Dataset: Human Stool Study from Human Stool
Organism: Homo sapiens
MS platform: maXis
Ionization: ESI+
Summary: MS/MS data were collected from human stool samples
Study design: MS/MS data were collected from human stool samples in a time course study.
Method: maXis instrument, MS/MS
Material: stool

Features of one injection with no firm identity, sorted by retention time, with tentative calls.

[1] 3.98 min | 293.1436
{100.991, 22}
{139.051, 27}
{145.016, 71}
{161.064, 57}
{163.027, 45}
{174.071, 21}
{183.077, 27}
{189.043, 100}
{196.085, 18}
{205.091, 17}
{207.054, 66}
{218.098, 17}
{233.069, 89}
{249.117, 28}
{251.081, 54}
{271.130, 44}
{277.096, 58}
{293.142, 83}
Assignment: Probably not a sample metabolite as such: calcium adduct ion, CaC15H25O3+.

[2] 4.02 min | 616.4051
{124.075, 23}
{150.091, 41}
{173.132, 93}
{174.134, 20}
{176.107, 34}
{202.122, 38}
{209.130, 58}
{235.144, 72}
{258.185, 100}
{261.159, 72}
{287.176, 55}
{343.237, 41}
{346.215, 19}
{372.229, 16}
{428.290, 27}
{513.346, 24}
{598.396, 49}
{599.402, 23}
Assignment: Losses from the precursor: H2O to 598.396.

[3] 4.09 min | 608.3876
{131.071, 5} <C6H11O3+>
{133.086, 100} <C6H13O3+ from *CCOCCOCCO>
{134.089, 7}
{175.096, 7} <C8H15O4+>
{177.112, 62} <C8H17O4+ from *CCOCCOCCOCCO>
{178.115, 6}
{219.122, 3}
{221.138, 15} <C10H21O5+ from *CCOCCOCCOCCOCCO>
{265.165, 6} <C12H25O6+ from *CCOCCOCCOCCOCCOCCO>
{309.191, 5} <C14H29O7+ from *CCOCCOCCOCCOCCOCCOCCO>
{315.156, 8} <C19H23O4+>
{315.658, 3}
{327.199, 3}
{353.216, 3}
{547.326, 3}
{591.359, 21} <C26H55O14+ (loss of NH3)>
{592.361, 7}
{608.382, 8} <C26H58NO14+ (precursor)>
Assignment: [M+NH4]+ of C26H54O14, probably HO-PEG13-OH, OCCOCCOCCOCCOCCOCCOCCOCCOCCOCCOCCOCCOCCO. Class: Organooxygen compounds.
Possible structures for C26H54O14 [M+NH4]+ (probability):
- HO-PEG13-OH, OCCOCCOCCOCCOCCOCCOCCOCCOCCOCCOCCOCCOCCO (0.74)
- not listed (0.26)

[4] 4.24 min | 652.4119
{117.091, 3}
{131.070, 9} <C6H11O3+>
{133.086, 100} <C6H13O3+ from *CCOCCOCCO>
{134.088, 9}
{175.096, 10} <C8H15O4+>
{177.111, 78} <C8H17O4+ from *CCOCCOCCOCCO>
{178.116, 7}
{219.123, 3}
{221.138, 17} <C10H21O5+ from *CCOCCOCCOCCOCCO>
{265.162, 7} <C12H25O6+ from *CCOCCOCCOCCOCCOCCO>
{309.191, 6} <C14H29O7+ from *CCOCCOCCOCCOCCOCCOCCO>
{327.201, 4}
{337.166, 3}
{353.216, 4}
{397.240, 3}
{635.384, 22} <C28H59O15+ (loss of NH3)>
{636.384, 6} <C27H58NO15+ (loss of CH4)>
{652.412, 6} <C28H62NO15+ (precursor)>
Assignment: [M+NH4]+ of C28H58O15, probably HO-PEG14-OH, OCCOCCOCCOCCOCCOCCOCCOCCOCCOCCOCCOCCOCCOCCO. Class: Organooxygen compounds.
Possible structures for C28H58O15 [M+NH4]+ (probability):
- HO-PEG14-OH, OCCOCCOCCOCCOCCOCCOCCOCCOCCOCCOCCOCCOCCOCCO (0.83)
- not listed (0.17)

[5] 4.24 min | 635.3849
{131.070, 5} <C6H11O3+>
{133.086, 100} <C6H13O3+>
{134.089, 5}
{175.097, 5} <C8H15O4+>
{176.102, 5}
{177.112, 50} <C8H17O4+>
{178.116, 4}
{221.136, 7} <C10H21O5+>
{222.143, 3}
{265.165, 6} <C12H25O6+>
{267.175, 2}
{327.682, 2}
{369.763, 2}
{555.431, 2}
{591.345, 2}
{635.377, 4} <C28H59O15+ (precursor)>
Assignment: Tentatively HO-PEG14-OH, OCCOCCOCCOCCOCCOCCOCCOCCOCCOCCOCCOCCOCCOCCO (C28H58O15, [M+H]+). Class: Organooxygen compounds.
Possible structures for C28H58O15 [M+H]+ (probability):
- HO-PEG14-OH, OCCOCCOCCOCCOCCOCCOCCOCCOCCOCCOCCOCCOCCOCCO (0.57)
- not listed (0.43)

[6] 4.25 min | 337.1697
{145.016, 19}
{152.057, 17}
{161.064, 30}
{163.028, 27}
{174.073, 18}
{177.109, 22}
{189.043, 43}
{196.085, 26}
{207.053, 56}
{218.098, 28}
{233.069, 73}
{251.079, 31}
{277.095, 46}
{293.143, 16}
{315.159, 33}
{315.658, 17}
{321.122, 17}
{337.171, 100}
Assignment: Probably not a sample metabolite as such: calcium adduct ion, CaC17H29O4+.

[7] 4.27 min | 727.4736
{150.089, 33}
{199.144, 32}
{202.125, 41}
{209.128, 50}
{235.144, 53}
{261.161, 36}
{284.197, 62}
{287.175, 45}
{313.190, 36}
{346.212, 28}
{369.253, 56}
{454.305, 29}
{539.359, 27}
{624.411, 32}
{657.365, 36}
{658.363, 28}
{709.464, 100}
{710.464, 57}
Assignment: Losses from the precursor: H2O to 709.464. Tentative formulas, best first: C38H67N2O11+ (score 0.20, explains 86%).

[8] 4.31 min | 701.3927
{133.086, 1} <C6H13O3+>
{177.109, 1}
{701.393, 100} <C30H62NaO16+ (precursor)>
Assignment: Tentatively HO-PEG15-OH, OCCOCCOCCOCCOCCOCCOCCOCCOCCOCCOCCOCCOCCOCCOCCO (C30H62O16, [M+Na]+). Class: Organooxygen compounds. This ion alone may not settle the call.

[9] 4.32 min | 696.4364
{117.091, 4}
{131.070, 7} <C6H11O3+>
{133.086, 100} <C6H13O3+>
{134.089, 4}
{175.096, 14} <C8H15O4+>
{177.112, 54} <C8H17O4+>
{178.115, 6}
{219.121, 5} <C10H19O5+>
{221.137, 15} <C10H21O5+>
{265.166, 9}
{283.176, 3}
{309.190, 6} <C14H29O7+>
{353.217, 3}
{397.243, 3}
{679.409, 22} <C30H63O16+ (loss of NH3)>
{680.419, 8}
{681.417, 3}
{696.437, 15} <C30H66NO16+ (precursor)>
Assignment: Tentatively HO-PEG15-OH, OCCOCCOCCOCCOCCOCCOCCOCCOCCOCCOCCOCCOCCOCCOCCO (C30H62O16, [M+NH4]+). Class: Organooxygen compounds.
Possible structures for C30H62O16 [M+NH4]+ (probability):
- HO-PEG15-OH, OCCOCCOCCOCCOCCOCCOCCOCCOCCOCCOCCOCCOCCOCCOCCO (0.69)
- not listed (0.31)

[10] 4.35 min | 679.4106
{89.061, 4}
{131.070, 8} <C6H11O3+>
{133.086, 100} <C6H13O3+>
{134.090, 9}
{135.101, 4}
{175.096, 16} <C8H15O4+>
{177.113, 70} <C8H17O4+>
{178.113, 6}
{219.122, 8} <C10H19O5+>
{221.140, 5} <C10H21O5+>
{222.142, 4}
{244.126, 4}
{265.165, 8} <C12H25O6+>
{309.202, 4} <C18H29O4+>
{375.215, 3}
{383.205, 6}
{383.710, 4}
{622.027, 4}
Assignment: Tentative composition C30H63O16+.

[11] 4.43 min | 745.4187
{133.085, 1} <C6H13O3+>
{134.091, 1}
{177.113, 1} <C8H17O4+>
{178.114, 1}
{383.220, 1}
{745.419, 100} <C32H66NaO17+ (precursor)>
Assignment: Tentatively HO-PEG16-OH, OCCOCCOCCOCCOCCOCCOCCOCCOCCOCCOCCOCCOCCOCCOCCOCCO or a related isomer (C32H66O17, [M+Na]+).
Possible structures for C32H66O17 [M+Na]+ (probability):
- HO-PEG16-OH, OCCOCCOCCOCCOCCOCCOCCOCCOCCOCCOCCOCCOCCOCCOCCOCCO (0.28)
- not listed (0.72)

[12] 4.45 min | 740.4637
{115.077, 6}
{117.091, 7} <C6H13O2+>
{131.071, 13} <C6H11O3+>
{133.086, 100} <C6H13O3+>
{134.088, 11}
{175.097, 20} <C8H15O4+>
{177.112, 74} <C8H17O4+>
{178.115, 11}
{219.125, 9}
{221.138, 25} <C10H21O5+>
{222.143, 6}
{265.163, 10} <C12H25O6+>
{309.193, 10}
{353.220, 6}
{397.244, 6}
{723.440, 27} <C32H67O17+ (loss of NH3)>
{724.442, 15}
{740.468, 21} <C32H70NO17+ (precursor)>
Assignment: Likely HO-PEG16-OH, OCCOCCOCCOCCOCCOCCOCCOCCOCCOCCOCCOCCOCCOCCOCCOCCO or a close isomer (C32H66O17, [M+NH4]+).
Possible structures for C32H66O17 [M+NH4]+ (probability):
- HO-PEG16-OH, OCCOCCOCCOCCOCCOCCOCCOCCOCCOCCOCCOCCOCCOCCOCCOCCO (0.47)
- CCOC(O)COCCOCCOCCOCCOCCOCCOCCOCCOCCOCCOCCOCCOCCOCCO (0.05)
- not listed (0.48)

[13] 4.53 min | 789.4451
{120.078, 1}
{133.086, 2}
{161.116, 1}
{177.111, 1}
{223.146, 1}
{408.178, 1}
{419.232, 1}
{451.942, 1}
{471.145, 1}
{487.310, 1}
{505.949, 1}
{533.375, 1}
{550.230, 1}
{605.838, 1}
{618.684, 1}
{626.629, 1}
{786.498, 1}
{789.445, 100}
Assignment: Tentative composition C34H70NaO18+. This ion alone may not settle the call.

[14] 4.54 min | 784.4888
{133.086, 100} <C6H13O3+>
{134.089, 11}
{175.096, 7} <C8H15O4+>
{176.110, 7}
{177.111, 53} <C8H17O4+>
{219.122, 7} <C10H19O5+>
{221.140, 17}
{265.167, 9}
{307.170, 8} <C21H23O2+>
{309.189, 15} <C14H29O7+>
{310.192, 7}
{397.241, 6}
{550.316, 7}
{605.352, 7}
{767.457, 17} <C34H71O18+ (loss of NH3)>
{768.468, 8}
{769.480, 7}
{784.485, 30} <C34H74NO18+ (precursor)>
Assignment: Likely HO-PEG17-OH, OCCOCCOCCOCCOCCOCCOCCOCCOCCOCCOCCOCCOCCOCCOCCOCCOCCO or a close isomer (C34H70O18, [M+NH4]+). Class: Organooxygen compounds.
Possible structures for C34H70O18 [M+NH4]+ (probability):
- HO-PEG17-OH, OCCOCCOCCOCCOCCOCCOCCOCCOCCOCCOCCOCCOCCOCCOCCOCCOCCO (0.33)
- not listed (0.67)

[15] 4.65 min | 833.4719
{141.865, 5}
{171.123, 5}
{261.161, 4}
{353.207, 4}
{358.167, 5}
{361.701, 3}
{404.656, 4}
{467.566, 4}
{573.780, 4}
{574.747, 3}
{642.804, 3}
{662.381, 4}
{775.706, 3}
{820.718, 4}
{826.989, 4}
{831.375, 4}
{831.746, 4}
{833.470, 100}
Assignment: Tentative composition C36H74NaO19+. This ion alone may not settle the call.

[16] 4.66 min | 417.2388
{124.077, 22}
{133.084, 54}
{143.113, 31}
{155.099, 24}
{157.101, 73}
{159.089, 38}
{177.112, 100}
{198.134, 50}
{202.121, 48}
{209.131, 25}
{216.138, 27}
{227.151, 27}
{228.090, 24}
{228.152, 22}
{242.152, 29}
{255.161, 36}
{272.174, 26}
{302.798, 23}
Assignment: By mass alone: 124.077 C7H10NO+. Tentative formulas, best first: C23H33N2O5+ (score 0.14, explains 83%).

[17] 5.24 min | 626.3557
{133.087, 8}
{134.091, 1}
{144.078, 6}
{166.091, 3}
{177.113, 5}
{188.104, 2}
{210.120, 1}
{221.140, 2}
{232.129, 1} <C9H18N3O4+>
{265.167, 1}
{481.264, 1}
{613.344, 1}
{623.037, 1}
{623.346, 3}
{623.847, 4}
{624.350, 2}
{624.844, 1}
{626.356, 100}
Assignment: Tentative composition C33H48N5O7+. This ion alone may not settle the call.

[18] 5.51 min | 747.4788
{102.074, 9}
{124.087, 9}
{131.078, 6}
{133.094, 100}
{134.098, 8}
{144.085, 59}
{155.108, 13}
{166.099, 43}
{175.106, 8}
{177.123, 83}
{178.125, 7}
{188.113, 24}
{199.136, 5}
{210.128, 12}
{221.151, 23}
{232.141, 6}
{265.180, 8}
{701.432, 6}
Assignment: By mass alone: 155.108 C9H15O2+.

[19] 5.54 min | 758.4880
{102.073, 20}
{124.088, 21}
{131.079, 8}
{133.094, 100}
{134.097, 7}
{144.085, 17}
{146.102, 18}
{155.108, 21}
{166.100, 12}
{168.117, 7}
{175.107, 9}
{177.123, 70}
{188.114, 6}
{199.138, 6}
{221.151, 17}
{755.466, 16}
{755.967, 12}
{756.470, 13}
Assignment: By mass alone: 155.108 C9H15O2+, 131.079 C5H11N2O2+.

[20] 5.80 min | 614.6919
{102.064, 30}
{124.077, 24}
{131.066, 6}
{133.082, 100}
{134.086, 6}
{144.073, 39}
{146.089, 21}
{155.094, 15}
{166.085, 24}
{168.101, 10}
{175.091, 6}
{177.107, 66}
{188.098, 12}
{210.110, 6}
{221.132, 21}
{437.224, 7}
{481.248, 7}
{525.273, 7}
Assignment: By mass alone: 124.077 C7H10NO+, 102.064 C3H8N3O+.

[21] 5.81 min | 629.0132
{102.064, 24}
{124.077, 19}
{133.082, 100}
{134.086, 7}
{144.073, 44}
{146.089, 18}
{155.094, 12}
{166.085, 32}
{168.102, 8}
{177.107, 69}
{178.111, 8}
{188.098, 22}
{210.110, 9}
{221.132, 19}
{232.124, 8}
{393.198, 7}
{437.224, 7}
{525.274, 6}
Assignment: By mass alone: 124.077 C7H10NO+, 102.064 C3H8N3O+.

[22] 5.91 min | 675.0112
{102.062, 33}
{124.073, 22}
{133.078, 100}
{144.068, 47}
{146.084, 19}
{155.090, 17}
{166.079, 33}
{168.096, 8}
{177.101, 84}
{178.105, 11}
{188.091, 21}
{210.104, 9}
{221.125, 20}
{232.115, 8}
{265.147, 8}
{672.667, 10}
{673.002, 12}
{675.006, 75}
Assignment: Tentative formulas, best first: C16H25N2O21P2S+ (score 0.10, explains 90%).

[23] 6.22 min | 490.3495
{121.064, 15} <C8H9O+>
{156.100, 10} <C8H14NO2+>
{161.095, 11} <C11H13O+>
{161.132, 28} <C12H17+>
{255.208, 30} <C19H27+>
{271.206, 8} <C19H27O+>
{273.220, 68} <C19H29O+>
{274.222, 22}
{383.292, 41} <C26H39O2+>
{384.292, 17} <C25H38NO2+>
{401.303, 8} <C26H41O3+ (loss of C3H7NO2)>
{412.317, 47} <C27H42NO2+ (loss of C2H6O3)>
{413.323, 10}
{430.328, 100} <C27H44NO3+ (loss of C2H4O2)>
{431.331, 38}
{432.331, 8}
{472.338, 19} <C29H46NO4+ (loss of H2O)>
{490.349, 48} <C29H48NO5+ (precursor)>
Assignment: Tentative composition C29H48NO5+. This scan alone may not settle the call.

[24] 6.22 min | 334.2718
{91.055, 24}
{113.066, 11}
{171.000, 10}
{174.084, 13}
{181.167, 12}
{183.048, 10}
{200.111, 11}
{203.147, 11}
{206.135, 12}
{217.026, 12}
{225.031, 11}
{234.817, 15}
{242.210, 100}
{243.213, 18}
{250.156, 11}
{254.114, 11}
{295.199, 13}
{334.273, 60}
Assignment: The ion is C21H36NO2+. This scan alone may not settle the call. Much of the strong signal is not assigned to this ion.

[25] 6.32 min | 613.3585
{124.083, 8}
{133.085, 13}
{134.097, 9} <C9H12N+>
{142.126, 8}
{144.078, 21}
{168.110, 8}
{173.008, 10} <C6H5O6+>
{180.102, 100} <C10H14NO2+>
{181.104, 12}
{187.140, 12}
{188.099, 11}
{207.051, 9}
{215.143, 13} <C15H19O+>
{259.204, 8} <C18H27O+>
{303.175, 9} <C22H23O+>
{305.188, 9}
{318.148, 9} <C21H20NO2+>
{361.183, 10}
Assignment: Tentative composition C33H49N4O7+. This scan alone may not settle the call.
